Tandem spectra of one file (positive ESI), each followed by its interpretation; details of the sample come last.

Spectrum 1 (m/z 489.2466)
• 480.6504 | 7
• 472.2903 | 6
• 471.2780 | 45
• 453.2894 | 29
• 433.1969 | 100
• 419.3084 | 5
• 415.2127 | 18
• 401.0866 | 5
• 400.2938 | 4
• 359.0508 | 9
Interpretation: Best ion formula, uncertain: C27H37O8+. Another ion of the same compound would help confirm this. RT = 1173 s

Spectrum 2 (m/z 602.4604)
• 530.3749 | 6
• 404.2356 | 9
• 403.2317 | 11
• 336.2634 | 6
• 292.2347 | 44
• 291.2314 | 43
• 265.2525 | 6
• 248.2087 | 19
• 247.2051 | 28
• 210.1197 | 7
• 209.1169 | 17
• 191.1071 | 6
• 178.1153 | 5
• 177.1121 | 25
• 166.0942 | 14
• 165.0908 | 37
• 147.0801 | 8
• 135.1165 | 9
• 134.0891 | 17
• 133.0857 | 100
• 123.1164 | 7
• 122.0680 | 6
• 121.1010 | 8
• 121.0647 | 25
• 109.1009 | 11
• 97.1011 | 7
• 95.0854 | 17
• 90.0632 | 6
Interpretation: Ion C33H64NO8+, likely [M+NH4]+ of C33H60O8; structure open. Likely class: Phenol ethers. (p = 0.89). RT = 1182 s.
Annotated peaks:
95.0854 C7H11+
97.1011 C7H13+
109.1009 C8H13+
121.0647 C8H9O+
121.1010 C9H13+
123.1164 C9H15+
135.1165 C10H15+
147.0801 C10H11O+
165.0908 C10H13O2+
191.1071 C12H15O2+
209.1169 C12H17O3+
247.2051 C17H27O+
265.2525 C18H33O+
291.2314 C19H31O2+
403.2317 C20H35O8+

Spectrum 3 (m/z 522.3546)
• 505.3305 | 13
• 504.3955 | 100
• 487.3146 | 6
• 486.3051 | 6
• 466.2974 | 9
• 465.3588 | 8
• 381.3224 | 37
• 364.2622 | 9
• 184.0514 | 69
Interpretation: The ion is C26H53NO7P+. Likely class: Glycerophospholipids. A better scan would help confirm this. (p = 0.98). RT = 1217 s.
Annotated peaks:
364.2622 C18H39NO4P+
505.3305 C26H50O7P+

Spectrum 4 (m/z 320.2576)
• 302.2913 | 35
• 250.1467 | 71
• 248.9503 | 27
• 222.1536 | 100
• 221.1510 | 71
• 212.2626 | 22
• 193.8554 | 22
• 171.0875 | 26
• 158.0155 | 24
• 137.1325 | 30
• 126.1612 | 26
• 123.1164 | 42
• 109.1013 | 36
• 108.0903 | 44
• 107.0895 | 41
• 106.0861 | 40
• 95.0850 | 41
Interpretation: Best ion formula, uncertain: C20H34NO2+. RT = 1244 s

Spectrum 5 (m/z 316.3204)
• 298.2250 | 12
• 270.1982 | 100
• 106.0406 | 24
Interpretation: Best ion formula, uncertain: C19H42NO2+. RT = 1248 s

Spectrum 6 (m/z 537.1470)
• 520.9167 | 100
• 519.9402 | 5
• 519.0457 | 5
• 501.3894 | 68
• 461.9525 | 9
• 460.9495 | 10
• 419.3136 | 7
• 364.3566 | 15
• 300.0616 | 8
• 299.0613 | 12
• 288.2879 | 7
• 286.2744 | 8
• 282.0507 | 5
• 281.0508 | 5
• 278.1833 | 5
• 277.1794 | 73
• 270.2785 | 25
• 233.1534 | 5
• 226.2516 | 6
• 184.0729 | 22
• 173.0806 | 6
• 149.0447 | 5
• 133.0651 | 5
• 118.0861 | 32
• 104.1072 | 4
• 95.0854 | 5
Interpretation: By mass alone: 118.0861 C5H12NO2+, 95.0854 C7H11+. No formula scored well. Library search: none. RT = 1279 s

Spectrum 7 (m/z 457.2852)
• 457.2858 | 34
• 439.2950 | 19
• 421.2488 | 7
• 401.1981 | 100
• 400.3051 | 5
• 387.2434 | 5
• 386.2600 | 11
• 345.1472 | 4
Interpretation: Best ion formula, uncertain: C28H42O3P+. Another ion of the same compound would help confirm this. Some main peaks are unassigned, so the spectrum may be mixed. RT = 1298 s

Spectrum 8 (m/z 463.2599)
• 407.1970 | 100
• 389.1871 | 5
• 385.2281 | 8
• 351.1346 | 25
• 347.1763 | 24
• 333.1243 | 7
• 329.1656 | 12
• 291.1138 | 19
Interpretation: Neutral losses: C4H8 to 407.1970. Tentative formulas, best first: C26H40O5P+, score 0.28. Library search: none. RT = 1419 s

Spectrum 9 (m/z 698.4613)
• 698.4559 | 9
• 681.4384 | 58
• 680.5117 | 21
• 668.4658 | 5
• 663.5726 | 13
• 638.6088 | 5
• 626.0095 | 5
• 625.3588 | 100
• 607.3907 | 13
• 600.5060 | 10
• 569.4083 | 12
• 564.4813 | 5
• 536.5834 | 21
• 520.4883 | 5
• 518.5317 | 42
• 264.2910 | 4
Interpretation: Neutral losses: NH3 to 681.4384. Tentative formulas, best first: C36H69NNaO8S+, score 0.97. The first would be C36H69NO8S as [M+Na]+. Assuming C36H69NNaO8S+: main product ions: 681.4384 C36H66NaO8S+, 569.4083 C29H61O8S+, 518.5317 C35H68NO+. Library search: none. RT = 1430 s

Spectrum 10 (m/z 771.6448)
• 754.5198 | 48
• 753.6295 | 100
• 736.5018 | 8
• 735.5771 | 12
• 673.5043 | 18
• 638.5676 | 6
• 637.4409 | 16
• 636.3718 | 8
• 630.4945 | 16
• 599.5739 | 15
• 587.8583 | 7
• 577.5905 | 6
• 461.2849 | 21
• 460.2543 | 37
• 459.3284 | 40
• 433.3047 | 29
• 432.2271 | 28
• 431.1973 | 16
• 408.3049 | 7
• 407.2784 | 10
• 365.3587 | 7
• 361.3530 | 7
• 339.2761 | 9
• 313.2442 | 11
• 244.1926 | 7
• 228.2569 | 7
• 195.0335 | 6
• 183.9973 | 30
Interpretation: Best ion formula, uncertain: C44H87N2O8+. RT = 1432 s

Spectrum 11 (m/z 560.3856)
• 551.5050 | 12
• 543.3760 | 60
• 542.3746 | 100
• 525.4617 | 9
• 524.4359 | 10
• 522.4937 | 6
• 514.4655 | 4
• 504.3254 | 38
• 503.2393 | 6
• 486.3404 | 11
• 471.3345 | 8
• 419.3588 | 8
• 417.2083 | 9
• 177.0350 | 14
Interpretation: Neutral losses: H2O to 542.3746, C4H8 to 504.3254. No formula scored well. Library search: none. RT = 1438 s

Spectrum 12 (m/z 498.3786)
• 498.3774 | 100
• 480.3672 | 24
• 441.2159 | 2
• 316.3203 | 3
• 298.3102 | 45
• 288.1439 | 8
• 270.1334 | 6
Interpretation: Neutral losses: H2O to 480.3672. Tentative formulas, best first: C28H52NO6+, score 0.85. The first would be C28H51NO6 as [M+H]+. Assuming C28H52NO6+: fragments: 480.3672 C28H50NO5+, 316.3203 C19H42NO2+, 298.3102 C19H40NO+, 288.1439 C13H22NO6+, 270.1334 C13H20NO5+. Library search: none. RT = 1443 s

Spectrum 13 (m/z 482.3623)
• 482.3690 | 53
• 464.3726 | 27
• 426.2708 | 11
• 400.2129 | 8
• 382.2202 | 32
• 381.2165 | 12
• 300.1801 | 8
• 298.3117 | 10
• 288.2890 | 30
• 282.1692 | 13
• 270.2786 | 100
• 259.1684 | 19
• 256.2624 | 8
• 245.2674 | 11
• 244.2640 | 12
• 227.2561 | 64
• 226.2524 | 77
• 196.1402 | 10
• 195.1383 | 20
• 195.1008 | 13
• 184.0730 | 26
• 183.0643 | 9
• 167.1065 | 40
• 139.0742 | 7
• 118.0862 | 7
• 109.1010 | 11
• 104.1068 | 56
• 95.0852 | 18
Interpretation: By mass alone: 118.0862 C5H12NO2+, 109.1010 C8H13+, 104.1068 C5H14NO+, 95.0852 C7H11+. Possible markers: 104.1068 (choline). No formula scored well. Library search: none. RT = 1449 s

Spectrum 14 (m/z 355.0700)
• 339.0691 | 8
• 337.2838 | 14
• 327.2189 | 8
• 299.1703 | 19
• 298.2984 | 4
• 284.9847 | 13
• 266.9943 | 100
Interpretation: Likely siloxane background ion. A better scan would help confirm this. (p = 0.93). RT = 1460 s

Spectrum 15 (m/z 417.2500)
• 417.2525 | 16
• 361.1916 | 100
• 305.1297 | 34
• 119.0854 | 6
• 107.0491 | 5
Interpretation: By mass alone: 119.0854 C9H11+, 107.0491 C7H7O+. No formula scored well. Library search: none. RT = 1668 s

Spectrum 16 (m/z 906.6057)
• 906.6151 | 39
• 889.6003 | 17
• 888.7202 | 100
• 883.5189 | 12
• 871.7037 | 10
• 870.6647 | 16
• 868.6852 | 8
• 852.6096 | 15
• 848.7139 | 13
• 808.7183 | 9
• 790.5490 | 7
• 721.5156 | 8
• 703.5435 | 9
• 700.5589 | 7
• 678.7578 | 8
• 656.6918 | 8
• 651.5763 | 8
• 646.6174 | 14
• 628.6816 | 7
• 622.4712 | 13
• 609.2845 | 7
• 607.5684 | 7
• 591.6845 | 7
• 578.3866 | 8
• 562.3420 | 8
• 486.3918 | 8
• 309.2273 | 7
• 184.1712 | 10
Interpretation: Best ion formula, uncertain: C47H89NO13P+. Another ion of the same compound would help confirm this. Some main peaks are unassigned, so the spectrum may be mixed. RT = 1698 s

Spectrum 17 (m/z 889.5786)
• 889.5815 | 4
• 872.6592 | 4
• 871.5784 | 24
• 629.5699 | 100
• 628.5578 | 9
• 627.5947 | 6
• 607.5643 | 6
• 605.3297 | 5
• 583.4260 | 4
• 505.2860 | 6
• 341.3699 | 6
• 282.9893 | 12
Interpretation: Tentatively the lipid PI 38:3 (C47H85O13P, [M+H]+). A better scan would help confirm this. (p = 0.69). RT = 1699 s.
Annotated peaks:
605.3297 C26H54O13P+
607.5643 C39H75O4+
627.5947 C39H79O5+
629.5699 C38H77O6+
889.5815 C47H86O13P+ (precursor)

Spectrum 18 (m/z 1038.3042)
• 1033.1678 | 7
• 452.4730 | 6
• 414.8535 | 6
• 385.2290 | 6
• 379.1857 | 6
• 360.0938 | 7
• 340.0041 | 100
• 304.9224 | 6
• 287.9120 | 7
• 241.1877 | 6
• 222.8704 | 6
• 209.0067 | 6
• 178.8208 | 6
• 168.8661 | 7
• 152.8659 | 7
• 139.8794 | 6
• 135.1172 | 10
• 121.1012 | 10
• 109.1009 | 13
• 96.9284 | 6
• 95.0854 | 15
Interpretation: By mass alone: 135.1172 C10H15+, 121.1012 C9H13+, 109.1009 C8H13+, 95.0854 C7H11+. No formula scored well. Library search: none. RT = 1842 s

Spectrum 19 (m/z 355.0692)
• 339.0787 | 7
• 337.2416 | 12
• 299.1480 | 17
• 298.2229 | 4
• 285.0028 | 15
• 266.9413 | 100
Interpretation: Likely siloxane background ion. A better scan would help confirm this. (p = 0.93). RT = 1933 s

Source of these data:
Organism: Homo sapiens
Mass spectrometer: LTQ Orbitrap Velos
Preparation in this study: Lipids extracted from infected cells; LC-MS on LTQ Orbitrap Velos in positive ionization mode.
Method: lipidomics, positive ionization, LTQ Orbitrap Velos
Time: 12 h post-infection
Strain: 2B4
Material: cells
Dose: MOI 5
Treatment: icSARS-CoV delta ORF6 mutant infection
Study: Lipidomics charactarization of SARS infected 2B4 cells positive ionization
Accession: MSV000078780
